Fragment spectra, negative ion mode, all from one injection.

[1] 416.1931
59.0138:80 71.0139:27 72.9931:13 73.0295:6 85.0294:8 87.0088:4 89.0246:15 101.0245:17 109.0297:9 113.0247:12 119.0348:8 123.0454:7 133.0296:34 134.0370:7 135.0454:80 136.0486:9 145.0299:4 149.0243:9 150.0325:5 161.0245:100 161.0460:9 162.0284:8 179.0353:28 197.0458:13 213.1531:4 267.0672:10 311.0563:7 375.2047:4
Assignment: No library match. Tentative formulas, best first: C19H30NO9- (score 0.83, explains 90%). Under C19H30NO9-: assigned ions: 197.0458 C9H9O5-, 179.0353 C9H7O4-, 161.0460 C6H9O5-, 161.0245 C9H5O3-, 149.0243 C8H5O3-, 145.0299 C9H5O2-, 135.0454 C8H7O2-, 133.0296 C8H5O2-, 123.0454 C7H7O2-, 119.0348 C4H7O4-, 113.0247 C5H5O3-, 109.0297 C6H5O2-, 101.0245 C4H5O3-, 89.0246 C3H5O3-, 85.0294 C4H5O2-, 73.0295 C3H5O2-, 72.9931 C2HO3-, 71.0139 C3H3O2-, 59.0138 C2H3O2-. CE 27.5.

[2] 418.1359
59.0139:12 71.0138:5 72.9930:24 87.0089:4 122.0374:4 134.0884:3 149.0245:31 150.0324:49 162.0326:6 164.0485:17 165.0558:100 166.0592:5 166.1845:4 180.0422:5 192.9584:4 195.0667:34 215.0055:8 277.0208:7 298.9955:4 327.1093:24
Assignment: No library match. No formula scored well. Low-mass fragments fit 72.9930 C2HO3-, 59.0139 C2H3O2-. CE 27.5.

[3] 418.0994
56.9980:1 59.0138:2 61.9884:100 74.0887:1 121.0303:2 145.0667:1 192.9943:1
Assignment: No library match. Tentative formulas, best first: C20H21ClN3O3S- (score 0.16, explains 93%). CE 27.5.

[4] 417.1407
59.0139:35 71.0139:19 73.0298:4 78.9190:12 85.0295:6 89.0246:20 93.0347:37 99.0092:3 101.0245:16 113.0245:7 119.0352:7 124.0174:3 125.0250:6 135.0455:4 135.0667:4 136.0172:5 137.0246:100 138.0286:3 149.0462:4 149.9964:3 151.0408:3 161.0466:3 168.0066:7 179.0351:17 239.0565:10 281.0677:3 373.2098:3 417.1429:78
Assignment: Tentatively CC(O)(COC1OC(COC(=O)c2ccc(O)cc2)C(O)C(O)C1O)C(O)CO or a related isomer (C18H26O11, [M-H]-). Likely class: Fatty Acyls. CE 27.5.
Annotated peaks: 59.0139 C2H3O2-; 71.0139 C3H3O2-; 73.0298 C3H5O2-; 85.0295 C4H5O2-; 89.0246 C3H5O3-; 93.0347 C6H5O-; 101.0245 C4H5O3-; 113.0245 C5H5O3-; 119.0352 C4H7O4-; 125.0250 C6H5O3-; 135.0667 C5H11O4-; 137.0246 C7H5O3-; 149.0462 C5H9O5-; 179.0351 C9H7O4-; 239.0565 C11H11O6-; 417.1429 precursor
Candidates for C18H26O11 [M-H]-, with the chance of each: CC(O)(COC1OC(COC(=O)c2ccc(O)cc2)C(O)C(O)C1O)C(O)CO, p=0.41; not listed, p=0.59

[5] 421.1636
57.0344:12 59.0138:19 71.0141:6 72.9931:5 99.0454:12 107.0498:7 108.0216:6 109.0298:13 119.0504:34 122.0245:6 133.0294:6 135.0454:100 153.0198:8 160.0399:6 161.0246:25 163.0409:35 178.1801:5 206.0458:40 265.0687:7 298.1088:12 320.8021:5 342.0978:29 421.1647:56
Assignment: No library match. No formula scored well. Low-mass fragments fit 122.0245 C6H4NO2-, 109.0298 C6H5O2-, 99.0454 C5H7O2-, 72.9931 C2HO3-, 71.0141 C3H3O2-, 59.0138 C2H3O2-, 57.0344 C3H5O-. CE 27.5.

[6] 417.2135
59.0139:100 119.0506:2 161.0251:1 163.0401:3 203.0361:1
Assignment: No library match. Tentative formulas, best first: C20H33O9- (score 0.79, explains 93%); C21H29N4O5- (score 0.19, explains 100%). Low-mass fragments fit 59.0139 C2H3O2-. CE 27.5.

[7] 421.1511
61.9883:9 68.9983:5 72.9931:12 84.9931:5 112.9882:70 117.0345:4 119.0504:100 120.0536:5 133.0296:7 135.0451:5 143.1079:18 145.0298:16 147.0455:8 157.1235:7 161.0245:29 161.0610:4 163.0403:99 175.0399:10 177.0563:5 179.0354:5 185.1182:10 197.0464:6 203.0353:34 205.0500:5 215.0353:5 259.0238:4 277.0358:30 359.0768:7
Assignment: Tentative composition C21H25O9-. CE 27.5.
Annotated peaks: 68.9983 C3HO2-; 72.9931 C2HO3-; 84.9931 C3HO3-; 112.9882 C4HO4-; 119.0504 C8H7O-; 133.0296 C8H5O2-; 135.0451 C8H7O2-; 143.1079 C8H15O2-; 145.0298 C9H5O2-; 147.0455 C9H7O2-; 157.1235 C9H17O2-; 161.0245 C9H5O3-; 161.0610 C10H9O2-; 163.0403 C9H7O3-; 175.0399 C10H7O3-; 177.0563 C10H9O3-; 179.0354 C9H7O4-; 185.1182 C10H17O3-; 197.0464 C9H9O5-; 203.0353 C11H7O4-; 205.0500 C11H9O4-; 215.0353 C12H7O4-; 277.0358 C13H9O7-; 359.0768 C18H15O8- (loss of C3H10O)

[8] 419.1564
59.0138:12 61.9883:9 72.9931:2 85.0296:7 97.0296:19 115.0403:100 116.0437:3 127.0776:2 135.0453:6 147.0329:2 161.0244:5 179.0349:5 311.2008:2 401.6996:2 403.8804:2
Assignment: Tentative composition C18H27O11-. CE 27.5.
Annotated peaks: 59.0138 C2H3O2-; 85.0296 C4H5O2-; 97.0296 C5H5O2-; 115.0403 C5H7O3-; 135.0453 C8H7O2-; 161.0244 C9H5O3-; 179.0349 C9H7O4-
